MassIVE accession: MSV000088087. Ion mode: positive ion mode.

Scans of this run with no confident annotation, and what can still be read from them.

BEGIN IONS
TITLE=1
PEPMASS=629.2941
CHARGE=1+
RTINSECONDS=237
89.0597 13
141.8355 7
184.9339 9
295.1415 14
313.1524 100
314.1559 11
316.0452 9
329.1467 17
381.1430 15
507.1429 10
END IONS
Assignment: C33H42N4NaO7+; most likely C33H42N4O7 as [M+Na]+. No structure assigned. This scan alone may not settle the call.

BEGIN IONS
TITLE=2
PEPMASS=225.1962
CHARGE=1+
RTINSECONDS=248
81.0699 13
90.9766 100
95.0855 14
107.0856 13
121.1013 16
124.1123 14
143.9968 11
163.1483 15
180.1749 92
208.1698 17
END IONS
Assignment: Losses from the precursor: NH3 to 208.1698, CH3NO to 180.1749. Ion formula probably C13H25N2O+. The call may need more than this one scan.

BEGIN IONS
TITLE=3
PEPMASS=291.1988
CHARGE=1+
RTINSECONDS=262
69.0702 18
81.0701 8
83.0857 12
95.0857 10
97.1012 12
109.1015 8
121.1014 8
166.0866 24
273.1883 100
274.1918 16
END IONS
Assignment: Losses from the precursor: H2O to 273.1883. C15H31O3S+; most likely C15H30O3S as [M+H]+. No structure assigned.
